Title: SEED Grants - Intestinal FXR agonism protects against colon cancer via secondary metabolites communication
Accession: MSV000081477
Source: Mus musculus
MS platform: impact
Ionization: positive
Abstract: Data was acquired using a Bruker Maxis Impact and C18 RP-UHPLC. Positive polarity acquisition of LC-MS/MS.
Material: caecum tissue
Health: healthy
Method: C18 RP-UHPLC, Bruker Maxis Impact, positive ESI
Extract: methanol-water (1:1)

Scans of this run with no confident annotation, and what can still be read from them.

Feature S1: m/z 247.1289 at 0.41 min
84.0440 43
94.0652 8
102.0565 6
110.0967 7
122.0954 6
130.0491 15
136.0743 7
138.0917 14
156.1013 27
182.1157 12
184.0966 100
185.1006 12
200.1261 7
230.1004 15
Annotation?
[M+H]+ of C10H18N2O5; best candidate, uncertain: gamma-glutamylvaline, CC(C)C(NC(=O)CCC(N)C(=O)O)C(=O)O.
Ranked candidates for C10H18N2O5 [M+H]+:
- gamma-glutamylvaline, CC(C)C(NC(=O)CCC(N)C(=O)O)C(=O)O (0.51)
- 2-amino-5-[[(1S)-1-carboxybutyl]amino]-5-oxopentanoic acid, CCCC(NC(=O)CCC(N)C(=O)O)C(=O)O (0.04)
- H-glu-val-oh, CC(C)C(NC(=O)C(N)CCC(=O)O)C(=O)O (0.03)
- none of these (0.42)

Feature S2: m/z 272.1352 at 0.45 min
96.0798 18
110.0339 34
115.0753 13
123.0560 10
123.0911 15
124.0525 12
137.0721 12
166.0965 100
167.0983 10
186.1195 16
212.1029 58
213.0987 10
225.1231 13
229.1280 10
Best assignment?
Main product ions: 212.1029 C9H14N3O3+, 166.0965 C8H12N3O+, 110.0339 C4H4N3O+. Best ion formula, uncertain: C10H18N5O4+.

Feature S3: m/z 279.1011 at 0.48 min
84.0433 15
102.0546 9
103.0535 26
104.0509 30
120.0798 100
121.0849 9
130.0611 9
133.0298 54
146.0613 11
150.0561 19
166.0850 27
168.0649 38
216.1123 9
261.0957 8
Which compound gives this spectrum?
Peaks explained: 168.0649 C8H10NO3+, 166.0850 C9H12NO2+, 120.0798 C8H10N+. [M+H]+ of C10H18N2O5S; a weak lead is gamma-Glutamylmethionine, CSCCC(NC(=O)CCC(N)C(=O)O)C(=O)O or something close to it.
Ranked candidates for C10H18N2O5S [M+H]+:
- gamma-Glutamylmethionine, CSCCC(NC(=O)CCC(N)C(=O)O)C(=O)O (0.24)
- Glu-Met, CSCCC(NC(=O)C(N)CCC(=O)O)C(=O)O (0.04)
- none of these (0.72)

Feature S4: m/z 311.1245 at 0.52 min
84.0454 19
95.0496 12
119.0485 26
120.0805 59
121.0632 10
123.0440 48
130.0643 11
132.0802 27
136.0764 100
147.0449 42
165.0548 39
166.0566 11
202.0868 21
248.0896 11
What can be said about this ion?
Likely Glutamyltyrosine, NC(CCC(=O)NC(Cc1ccc(O)cc1)C(=O)O)C(=O)O (C14H18N2O6, [M+H]+).
Ranked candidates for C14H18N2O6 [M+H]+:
- Glutamyltyrosine, NC(CCC(=O)NC(Cc1ccc(O)cc1)C(=O)O)C(=O)O (0.72)
- tyrosylglutamic acid, NC(Cc1ccc(O)cc1)C(=O)NC(CCC(=O)O)C(=O)O (0.03)
- none of these (0.25)

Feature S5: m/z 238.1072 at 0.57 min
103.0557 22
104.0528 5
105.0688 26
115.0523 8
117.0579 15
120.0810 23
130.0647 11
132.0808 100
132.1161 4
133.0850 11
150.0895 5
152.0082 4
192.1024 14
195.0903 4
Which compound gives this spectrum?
Losses from the precursor: CH2O2 to 192.1024. [M+H]+ of C12H15NO4; a weak lead is 2-[(2-methoxyacetyl)amino]-3-phenylpropanoic acid, COCC(=O)NC(Cc1ccccc1)C(=O)O or something close to it. Likely class: Carboxylic acids and derivatives.
Ranked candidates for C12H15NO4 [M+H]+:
- 2-[(2-methoxyacetyl)amino]-3-phenylpropanoic acid, COCC(=O)NC(Cc1ccccc1)C(=O)O (0.33)
- N-lactoyl-phenylalanine, CC(O)C(=O)NC(Cc1ccccc1)C(=O)O (0.05)
- none of these (0.62)

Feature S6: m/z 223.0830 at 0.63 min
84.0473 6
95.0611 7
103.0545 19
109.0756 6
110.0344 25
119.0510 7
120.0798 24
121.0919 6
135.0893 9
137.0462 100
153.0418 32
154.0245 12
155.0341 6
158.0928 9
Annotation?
Ion C9H11N4O3+, likely [M+H]+ of C9H10N4O3; structure open.

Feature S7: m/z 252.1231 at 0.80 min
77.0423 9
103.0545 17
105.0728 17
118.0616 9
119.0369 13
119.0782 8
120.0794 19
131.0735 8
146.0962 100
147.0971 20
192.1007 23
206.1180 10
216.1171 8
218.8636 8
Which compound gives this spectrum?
Losses from the precursor: C2H4O2 to 192.1007, C5H8O4 to 120.0794. Main product ions: 206.1180 C12H16NO2+, 192.1007 C11H14NO2+, 146.0962 C10H12N+, 120.0794 C8H10N+, 103.0545 C8H7+. Ion C13H18NO4+, likely [M+H]+ of C13H17NO4; structure open.

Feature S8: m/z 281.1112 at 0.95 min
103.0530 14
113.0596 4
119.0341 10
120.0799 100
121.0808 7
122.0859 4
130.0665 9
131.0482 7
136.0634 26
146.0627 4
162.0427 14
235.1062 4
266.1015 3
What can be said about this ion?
No formula scored well. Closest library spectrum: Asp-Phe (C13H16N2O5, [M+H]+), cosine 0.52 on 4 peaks; too weak to name it.

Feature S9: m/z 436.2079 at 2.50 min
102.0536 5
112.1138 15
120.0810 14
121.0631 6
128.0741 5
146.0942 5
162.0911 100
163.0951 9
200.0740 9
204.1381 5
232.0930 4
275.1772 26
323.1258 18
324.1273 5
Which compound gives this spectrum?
By mass alone: 120.0810 C8H10N+, 102.0536 C4H8NO2+. No formula scored well. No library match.

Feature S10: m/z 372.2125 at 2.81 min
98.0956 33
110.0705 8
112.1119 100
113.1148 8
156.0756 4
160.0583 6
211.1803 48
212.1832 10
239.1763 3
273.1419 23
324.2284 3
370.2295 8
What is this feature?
By mass alone: 112.1119 C7H14N+, 98.0956 C6H12N+. Tentative formulas, best first: C17H30N3O6+ 0.23. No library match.

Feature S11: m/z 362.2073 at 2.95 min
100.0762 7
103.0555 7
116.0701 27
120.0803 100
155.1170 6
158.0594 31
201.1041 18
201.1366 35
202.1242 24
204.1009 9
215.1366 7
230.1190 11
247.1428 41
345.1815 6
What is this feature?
Main product ions: 247.1428 C14H19N2O2+, 158.0594 C10H8NO+, 120.0803 C8H10N+, 116.0701 C5H10NO2+. [M+H]+ of C19H27N3O4; a weak lead is Val-Phe-Pro, CC(C)C(N)C(=O)NC(Cc1ccccc1)C(=O)N1CCCC1C(=O)O or something close to it.
Ranked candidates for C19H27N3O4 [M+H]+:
- Val-Phe-Pro, CC(C)C(N)C(=O)NC(Cc1ccccc1)C(=O)N1CCCC1C(=O)O (0.07)
- Phe-Val-Pro, CC(C)C(NC(=O)C(N)Cc1ccccc1)C(=O)N1CCCC1C(=O)O (0.05)
- none of these (0.88)

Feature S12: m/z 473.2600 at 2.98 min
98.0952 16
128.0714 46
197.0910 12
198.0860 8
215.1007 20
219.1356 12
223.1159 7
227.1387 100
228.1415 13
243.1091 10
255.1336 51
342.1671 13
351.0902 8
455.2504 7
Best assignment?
By mass alone: 128.0714 C6H10NO2+, 98.0952 C6H12N+. No formula scored well. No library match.

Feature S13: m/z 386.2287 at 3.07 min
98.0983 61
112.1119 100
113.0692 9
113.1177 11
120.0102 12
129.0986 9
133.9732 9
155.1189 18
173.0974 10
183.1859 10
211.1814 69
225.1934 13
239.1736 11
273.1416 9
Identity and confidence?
Best ion formula, uncertain: C18H32N3O6+. A better scan would help confirm this.

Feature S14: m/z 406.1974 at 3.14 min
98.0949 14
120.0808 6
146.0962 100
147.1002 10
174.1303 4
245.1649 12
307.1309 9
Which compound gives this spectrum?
Best ion formula, uncertain: C20H28N3O6+.

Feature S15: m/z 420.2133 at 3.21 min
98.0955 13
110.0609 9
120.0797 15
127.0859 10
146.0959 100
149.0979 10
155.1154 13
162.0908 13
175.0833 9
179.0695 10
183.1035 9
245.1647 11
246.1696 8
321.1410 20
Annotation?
By mass alone: 146.0959 C10H12N+, 110.0609 C6H8NO+, 98.0955 C6H12N+. No formula scored well. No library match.

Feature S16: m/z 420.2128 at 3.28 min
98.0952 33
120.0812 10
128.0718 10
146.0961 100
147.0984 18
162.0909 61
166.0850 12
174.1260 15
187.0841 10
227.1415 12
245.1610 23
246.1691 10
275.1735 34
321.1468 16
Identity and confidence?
By mass alone: 146.0961 C10H12N+, 120.0812 C8H10N+, 98.0952 C6H12N+. Tentative formulas, best first: C21H30N3O6+ 0.18. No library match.

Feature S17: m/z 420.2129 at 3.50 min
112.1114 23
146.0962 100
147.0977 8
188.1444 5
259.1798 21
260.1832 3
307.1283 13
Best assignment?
Peaks explained: 307.1283 C15H19N2O5+, 259.1798 C16H23N2O+, 146.0962 C10H12N+, 112.1114 C7H14N+. Best ion formula, uncertain: C21H30N3O6+.

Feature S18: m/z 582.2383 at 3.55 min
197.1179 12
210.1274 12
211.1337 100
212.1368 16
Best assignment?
Best ion formula, uncertain: C27H37N5NaO6S+. Another ion of the same compound would help confirm this.

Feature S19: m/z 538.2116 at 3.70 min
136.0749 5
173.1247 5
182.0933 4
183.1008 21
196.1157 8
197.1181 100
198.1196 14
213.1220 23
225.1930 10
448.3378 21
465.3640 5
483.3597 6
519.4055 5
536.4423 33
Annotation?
Best ion formula, uncertain: C22H36NO14+. A better scan would help confirm this.

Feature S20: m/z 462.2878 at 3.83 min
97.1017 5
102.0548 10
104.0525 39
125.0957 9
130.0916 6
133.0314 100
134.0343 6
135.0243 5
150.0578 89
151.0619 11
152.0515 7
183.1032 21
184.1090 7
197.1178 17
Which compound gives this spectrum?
Best ion formula, uncertain: C23H44NO6S+. A better scan would help confirm this.

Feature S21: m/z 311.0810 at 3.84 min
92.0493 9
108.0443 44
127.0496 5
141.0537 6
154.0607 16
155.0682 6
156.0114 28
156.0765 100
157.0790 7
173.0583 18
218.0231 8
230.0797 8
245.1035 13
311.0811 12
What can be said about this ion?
Likely Sulfadimethoxine, COc1cc(NS(=O)(=O)c2ccc(N)cc2)nc(OC)n1 (C12H14N4O4S, [M+H]+).
Ranked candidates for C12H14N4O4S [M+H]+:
- Sulfadimethoxine, COc1cc(NS(=O)(=O)c2ccc(N)cc2)nc(OC)n1 (0.78)
- sulphamoprine, COc1cc(OC)nc(NS(=O)(=O)c2ccc(N)cc2)n1 (0.09)
- Sulfadoxine, COc1ncnc(NS(=O)(=O)c2ccc(N)cc2)c1OC (0.05)
- none of these (0.08)

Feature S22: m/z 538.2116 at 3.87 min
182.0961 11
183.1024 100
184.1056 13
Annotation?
Best ion formula, uncertain: C22H36NO14+. A better scan would help confirm this.

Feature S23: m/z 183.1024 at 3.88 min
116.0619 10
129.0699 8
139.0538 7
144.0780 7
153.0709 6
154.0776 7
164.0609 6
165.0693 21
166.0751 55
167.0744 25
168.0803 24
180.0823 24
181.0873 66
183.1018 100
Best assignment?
Losses from the precursor: NH3 to 166.0751, 3 H2O to 129.0699. By mass alone: 129.0699 C10H9+. No formula scored well. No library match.

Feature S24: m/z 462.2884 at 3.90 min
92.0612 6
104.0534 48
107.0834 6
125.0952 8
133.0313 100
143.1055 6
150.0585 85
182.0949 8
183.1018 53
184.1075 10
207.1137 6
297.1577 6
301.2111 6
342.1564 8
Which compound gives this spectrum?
Best ion formula, uncertain: C23H44NO6S+. A better scan would help confirm this.

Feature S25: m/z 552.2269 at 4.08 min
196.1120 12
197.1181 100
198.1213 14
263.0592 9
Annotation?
Best ion formula, uncertain: C23H38NO14+. A better scan would help confirm this.

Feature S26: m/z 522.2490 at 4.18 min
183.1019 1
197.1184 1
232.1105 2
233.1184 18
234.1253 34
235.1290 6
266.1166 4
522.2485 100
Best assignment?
Tentative formulas, best first: C25H41NNaO7S+ 0.10. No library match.

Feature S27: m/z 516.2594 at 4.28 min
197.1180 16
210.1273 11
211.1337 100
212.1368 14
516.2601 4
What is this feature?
Best ion formula, uncertain: C28H38NO8+. A better scan would help confirm this.

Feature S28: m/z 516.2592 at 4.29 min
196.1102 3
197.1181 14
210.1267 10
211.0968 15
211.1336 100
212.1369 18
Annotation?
Best ion formula, uncertain: C28H38NO8+. A better scan would help confirm this.

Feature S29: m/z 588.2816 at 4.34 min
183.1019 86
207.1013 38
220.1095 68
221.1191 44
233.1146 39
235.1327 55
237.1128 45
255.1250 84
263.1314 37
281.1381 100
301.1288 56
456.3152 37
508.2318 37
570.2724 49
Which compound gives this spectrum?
Losses from the precursor: H2O to 570.2724. No formula scored well. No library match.
